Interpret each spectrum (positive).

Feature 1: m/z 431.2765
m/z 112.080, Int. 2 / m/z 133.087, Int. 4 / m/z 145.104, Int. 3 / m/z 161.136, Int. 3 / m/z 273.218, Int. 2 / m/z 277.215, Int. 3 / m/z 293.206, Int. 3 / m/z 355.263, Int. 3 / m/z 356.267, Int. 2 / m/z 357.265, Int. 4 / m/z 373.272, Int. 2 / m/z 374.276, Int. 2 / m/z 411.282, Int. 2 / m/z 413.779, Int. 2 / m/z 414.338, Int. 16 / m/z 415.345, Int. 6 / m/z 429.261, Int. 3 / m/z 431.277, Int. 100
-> Ion formula C24H40NaO5+; adduct and structure open. A better scan would help confirm this. It comes off at 4.7 min.

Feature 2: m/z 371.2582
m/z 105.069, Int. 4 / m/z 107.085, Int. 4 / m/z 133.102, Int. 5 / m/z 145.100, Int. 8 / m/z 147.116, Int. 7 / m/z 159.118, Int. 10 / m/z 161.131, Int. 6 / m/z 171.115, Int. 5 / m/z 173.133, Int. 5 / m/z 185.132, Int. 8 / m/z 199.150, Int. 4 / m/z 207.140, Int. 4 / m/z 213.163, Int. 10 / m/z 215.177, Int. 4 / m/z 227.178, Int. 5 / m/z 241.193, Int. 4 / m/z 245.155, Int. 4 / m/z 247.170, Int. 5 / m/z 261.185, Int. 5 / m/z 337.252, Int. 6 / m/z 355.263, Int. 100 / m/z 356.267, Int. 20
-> Ion formula C24H35O3+; adduct and structure open. It comes off at 4.7 min.

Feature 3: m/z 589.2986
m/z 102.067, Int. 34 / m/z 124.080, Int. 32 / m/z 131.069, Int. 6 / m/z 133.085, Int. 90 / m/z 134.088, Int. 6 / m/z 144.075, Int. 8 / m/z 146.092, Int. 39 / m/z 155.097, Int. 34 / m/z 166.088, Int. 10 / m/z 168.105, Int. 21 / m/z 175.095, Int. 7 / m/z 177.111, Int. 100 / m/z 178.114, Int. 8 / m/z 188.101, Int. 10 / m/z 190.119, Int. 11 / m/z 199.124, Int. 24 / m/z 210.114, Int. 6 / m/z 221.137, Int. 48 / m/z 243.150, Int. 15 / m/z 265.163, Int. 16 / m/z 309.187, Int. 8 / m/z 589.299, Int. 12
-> Likely formula C33H40N4O6 ([M+H]+, ion C33H41N4O6+). A better scan would help confirm this. It comes off at 4.7 min.
Fragment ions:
  102.067: C3H8N3O+
  146.092: C5H12N3O2+
  188.101: C7H14N3O3+
  190.119: C7H16N3O3+
  589.299: C33H41N4O6+ (precursor)

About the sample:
Organism or sample type: Homo sapiens
MS platform: maXis
Study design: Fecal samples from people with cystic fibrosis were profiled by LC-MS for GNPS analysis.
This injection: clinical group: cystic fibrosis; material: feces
Data set: CF Fecal study
Keywords: cystic fibrosis, fecal
Repository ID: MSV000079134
